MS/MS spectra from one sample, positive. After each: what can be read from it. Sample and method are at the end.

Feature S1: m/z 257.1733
83.088 9
93.070 9 C7H9+
105.071 9
107.089 7
129.068 7
131.000 6
135.078 8
147.055 8
147.115 39 C11H15+
149.053 8
149.095 15
151.124 6
157.099 6
163.068 7
165.127 23 C11H17O+ (C3H8O3 lost)
166.133 9
170.070 9
173.098 8
175.114 17
181.120 7
193.120 9 C12H17O2+ (C2H8O2 lost)
194.114 7
203.116 6
211.074 7
211.129 13
215.166 7
219.062 8
219.133 8
225.048 8
229.144 100 C12H21O4+ (C2H4 lost)
230.141 9
231.899 7
238.138 6
239.202 32
254.147 8
257.177 24 precursor
-> Tentative composition C14H25O4+. A better scan would help confirm this. Elutes at 368 s.
Structure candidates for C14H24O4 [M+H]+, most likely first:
ethyl 5-heptyl-2-oxooxolane-3-carboxylate, CCCCCCCC1CC(C(=O)OCC)C(=O)O1 (0.15)
dimethyl (E)-dodec-2-enedioate, COC(=O)C=CCCCCCCCCC(=O)OC (0.06)
CCOC(=O)C1C(C)(CC(C)C)OC(=O)C1(C)C (0.05)
other (0.74)

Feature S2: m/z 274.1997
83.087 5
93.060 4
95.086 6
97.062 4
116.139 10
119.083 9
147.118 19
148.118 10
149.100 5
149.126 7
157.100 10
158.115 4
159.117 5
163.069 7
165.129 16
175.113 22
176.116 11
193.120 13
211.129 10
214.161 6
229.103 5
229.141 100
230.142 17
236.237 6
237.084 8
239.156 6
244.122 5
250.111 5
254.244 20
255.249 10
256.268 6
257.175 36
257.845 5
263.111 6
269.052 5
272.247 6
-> Tentative composition C14H28NO4+. A better scan would help confirm this. Elutes at 368 s.

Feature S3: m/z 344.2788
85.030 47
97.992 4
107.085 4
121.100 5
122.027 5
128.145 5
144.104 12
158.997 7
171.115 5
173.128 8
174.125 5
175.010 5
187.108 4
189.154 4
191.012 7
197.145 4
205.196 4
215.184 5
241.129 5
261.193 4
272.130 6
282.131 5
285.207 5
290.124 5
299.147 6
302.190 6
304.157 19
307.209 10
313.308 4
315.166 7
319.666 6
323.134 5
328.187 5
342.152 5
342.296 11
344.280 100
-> Tentative composition C19H38NO4+. Elutes at 368 s.

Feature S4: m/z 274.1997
79.058 9
81.071 5
83.087 6
93.065 11
95.087 7
98.110 9
110.109 6
119.083 14
147.115 13 C11H15+
148.125 9
149.080 9 C6H13O4+
159.082 6
165.122 6
166.071 15
168.074 7
169.071 8
175.109 10
177.068 10
177.166 10
178.074 11
185.061 7
187.148 11
193.126 7
197.088 10
211.135 7
212.138 9
229.142 100 C12H21O4+ (C2H7N lost)
230.148 14
236.149 7
251.177 7
254.241 6
257.173 29 C14H25O4+ (NH3 lost)
258.174 9
259.149 8
261.149 7
265.208 7
-> Ion C14H28NO4+, likely [M+NH4]+ of C14H24O4; structure open. A better scan would help confirm this. Elutes at 369 s.
Structure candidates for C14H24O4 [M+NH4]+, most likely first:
CCOC(=O)CCCCCCCC1CCC(=O)O1 (in silico) (0.17)
ethyl 5-heptyl-2-oxooxolane-3-carboxylate, CCCCCCCC1CC(C(=O)OCC)C(=O)O1 (0.06)
other (0.77)

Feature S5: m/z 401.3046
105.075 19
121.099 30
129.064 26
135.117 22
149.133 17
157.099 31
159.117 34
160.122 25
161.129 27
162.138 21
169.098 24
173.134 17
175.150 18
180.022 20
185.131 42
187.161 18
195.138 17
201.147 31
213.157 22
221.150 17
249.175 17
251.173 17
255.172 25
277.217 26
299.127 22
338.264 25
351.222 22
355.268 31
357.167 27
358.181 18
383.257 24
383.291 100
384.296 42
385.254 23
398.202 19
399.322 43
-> Tentative composition C26H41O3+. Some main peaks are unassigned, so the spectrum may be mixed. Elutes at 369 s.

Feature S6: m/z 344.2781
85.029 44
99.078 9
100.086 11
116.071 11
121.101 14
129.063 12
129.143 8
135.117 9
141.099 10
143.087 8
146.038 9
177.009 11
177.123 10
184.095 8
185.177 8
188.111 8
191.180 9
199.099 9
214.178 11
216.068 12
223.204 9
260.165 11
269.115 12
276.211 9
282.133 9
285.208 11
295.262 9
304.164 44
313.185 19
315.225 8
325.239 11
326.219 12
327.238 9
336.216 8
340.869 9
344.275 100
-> Low-mass fragments fit 135.117 C10H15+, 121.101 C9H13+, 116.071 C5H10NO2+, 100.086 C4H10N3+. Elutes at 369 s.

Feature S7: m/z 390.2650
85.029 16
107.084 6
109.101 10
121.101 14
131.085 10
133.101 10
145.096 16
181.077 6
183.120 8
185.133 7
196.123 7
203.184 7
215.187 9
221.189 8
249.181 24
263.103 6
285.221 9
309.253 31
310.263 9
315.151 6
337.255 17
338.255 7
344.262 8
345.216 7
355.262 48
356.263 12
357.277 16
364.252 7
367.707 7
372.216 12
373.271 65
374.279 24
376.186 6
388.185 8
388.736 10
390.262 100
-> Tentative composition C23H36NO4+. A better scan would help confirm this. Some main peaks are unassigned, so the spectrum may be mixed. Elutes at 371 s.

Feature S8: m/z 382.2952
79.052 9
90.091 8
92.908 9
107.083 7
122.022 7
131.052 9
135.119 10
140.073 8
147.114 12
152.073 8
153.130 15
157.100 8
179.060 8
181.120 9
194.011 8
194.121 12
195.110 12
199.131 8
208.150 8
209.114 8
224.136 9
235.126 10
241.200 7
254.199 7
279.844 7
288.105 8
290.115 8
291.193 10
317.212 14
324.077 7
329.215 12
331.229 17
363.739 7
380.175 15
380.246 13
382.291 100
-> Tentative composition C22H40NO4+. A better scan would help confirm this. Elutes at 371 s.

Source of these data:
Sample origin: Mus musculus
Acquired on: maXis
Preparation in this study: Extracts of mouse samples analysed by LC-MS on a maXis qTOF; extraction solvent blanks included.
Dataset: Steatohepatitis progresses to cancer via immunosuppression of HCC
Keywords: HCC, NAFLD, NASH
